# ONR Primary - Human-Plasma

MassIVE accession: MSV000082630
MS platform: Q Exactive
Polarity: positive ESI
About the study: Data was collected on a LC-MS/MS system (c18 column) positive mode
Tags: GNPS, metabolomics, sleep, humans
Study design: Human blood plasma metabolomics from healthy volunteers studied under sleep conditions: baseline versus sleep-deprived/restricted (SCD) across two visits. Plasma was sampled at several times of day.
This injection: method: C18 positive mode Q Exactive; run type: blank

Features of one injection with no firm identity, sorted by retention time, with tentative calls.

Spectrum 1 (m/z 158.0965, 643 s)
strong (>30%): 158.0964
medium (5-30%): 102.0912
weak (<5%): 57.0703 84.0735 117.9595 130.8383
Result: Reads as inorganic or metal-containing ion. This scan alone may not settle the call. (p = 0.78)

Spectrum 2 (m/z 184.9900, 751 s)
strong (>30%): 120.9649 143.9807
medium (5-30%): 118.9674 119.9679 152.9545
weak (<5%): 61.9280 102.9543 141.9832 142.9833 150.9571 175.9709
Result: Reads as inorganic or metal-containing ion. (p = 0.80)

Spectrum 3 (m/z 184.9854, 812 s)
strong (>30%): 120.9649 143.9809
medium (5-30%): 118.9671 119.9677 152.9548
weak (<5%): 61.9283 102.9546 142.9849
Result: Reads as inorganic or metal-containing ion. (p = 0.80)

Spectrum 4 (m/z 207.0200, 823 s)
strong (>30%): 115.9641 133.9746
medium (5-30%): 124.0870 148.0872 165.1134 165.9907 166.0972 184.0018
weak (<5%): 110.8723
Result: Formula: undetermined. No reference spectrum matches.

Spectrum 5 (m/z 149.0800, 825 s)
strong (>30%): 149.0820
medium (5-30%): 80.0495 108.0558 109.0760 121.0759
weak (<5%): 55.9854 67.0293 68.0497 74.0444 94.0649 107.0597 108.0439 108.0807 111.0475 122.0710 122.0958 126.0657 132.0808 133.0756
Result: Formula: undetermined. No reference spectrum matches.

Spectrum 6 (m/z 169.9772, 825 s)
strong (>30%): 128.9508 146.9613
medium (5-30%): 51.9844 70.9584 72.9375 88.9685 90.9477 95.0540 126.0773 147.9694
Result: Reads as inorganic or metal-containing ion. (p = 0.80)

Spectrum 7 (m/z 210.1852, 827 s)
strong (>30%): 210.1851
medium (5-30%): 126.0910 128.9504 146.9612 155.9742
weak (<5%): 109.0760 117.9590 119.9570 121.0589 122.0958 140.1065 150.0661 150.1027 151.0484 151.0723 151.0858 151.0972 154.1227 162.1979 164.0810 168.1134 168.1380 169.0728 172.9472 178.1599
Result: Best ion formula, uncertain: C13H24NO+.

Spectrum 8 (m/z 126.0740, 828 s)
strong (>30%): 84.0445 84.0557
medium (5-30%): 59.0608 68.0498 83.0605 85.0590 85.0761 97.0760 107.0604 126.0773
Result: Best ion formula, uncertain: C6H9N2O+. What was isolated is the M+1 isotope of that ion.

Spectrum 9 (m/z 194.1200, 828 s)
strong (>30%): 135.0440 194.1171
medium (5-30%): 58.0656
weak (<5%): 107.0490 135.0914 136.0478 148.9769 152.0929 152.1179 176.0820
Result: Formula: undetermined. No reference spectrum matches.

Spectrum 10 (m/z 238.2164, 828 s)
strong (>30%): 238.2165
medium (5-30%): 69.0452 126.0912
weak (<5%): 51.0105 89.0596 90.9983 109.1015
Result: Best ion formula, uncertain: C15H28NO+. (p = 0.74).
Annotated peaks: 51.0105 = C3HN+• | 109.1015 = C8H13+ | 126.0912 = C7H12NO+ | 238.2165 = C15H28NO+ precursor

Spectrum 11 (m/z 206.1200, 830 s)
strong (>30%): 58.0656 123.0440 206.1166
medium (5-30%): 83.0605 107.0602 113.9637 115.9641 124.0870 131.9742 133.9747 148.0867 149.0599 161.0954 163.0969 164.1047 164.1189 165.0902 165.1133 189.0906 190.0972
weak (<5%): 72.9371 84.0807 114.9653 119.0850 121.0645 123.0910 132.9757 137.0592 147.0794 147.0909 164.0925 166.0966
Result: Formula: undetermined. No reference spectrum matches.

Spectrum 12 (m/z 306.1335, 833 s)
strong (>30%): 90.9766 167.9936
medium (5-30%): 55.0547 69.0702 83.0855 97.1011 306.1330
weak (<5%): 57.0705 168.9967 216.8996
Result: Best ion formula, uncertain: C17H24NS2+. (p = 0.51).
Annotated peaks: 55.0547 = C4H7+ | 69.0702 = C5H9+ | 83.0855 = C6H11+ | 97.1011 = C7H13+ | 167.9936 = C7H6NS2+ | 306.1330 = C17H24NS2+ precursor

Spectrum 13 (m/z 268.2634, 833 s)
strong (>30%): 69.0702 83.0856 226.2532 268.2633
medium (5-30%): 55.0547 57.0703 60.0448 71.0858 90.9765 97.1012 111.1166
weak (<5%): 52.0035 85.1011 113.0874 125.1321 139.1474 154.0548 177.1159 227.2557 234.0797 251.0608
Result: Best ion formula, uncertain: C17H34NO+. (p = 0.88).
Annotated peaks: 55.0547 = C4H7+ | 57.0703 = C4H9+ | 60.0448 = C2H6NO+ | 69.0702 = C5H9+ | 71.0858 = C5H11+ | 83.0856 = C6H11+ | 85.1011 = C6H13+ | 97.1012 = C7H13+ | 111.1166 = C8H15+ | 125.1321 = C9H17+ | 139.1474 = C10H19+ | 226.2532 = C15H32N+ (C2H2O lost) | 268.2633 = C17H34NO+ precursor

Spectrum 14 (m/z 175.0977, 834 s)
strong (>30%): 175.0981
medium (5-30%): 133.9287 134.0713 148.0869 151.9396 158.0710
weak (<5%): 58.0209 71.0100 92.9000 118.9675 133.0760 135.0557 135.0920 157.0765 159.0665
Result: Best ion formula, uncertain: C9H11N4+. This scan alone may not settle the call.

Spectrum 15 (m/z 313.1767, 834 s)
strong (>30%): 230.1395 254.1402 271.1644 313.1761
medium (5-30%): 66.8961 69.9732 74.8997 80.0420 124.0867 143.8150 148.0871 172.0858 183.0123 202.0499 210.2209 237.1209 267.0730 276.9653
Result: Formula: undetermined. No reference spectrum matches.
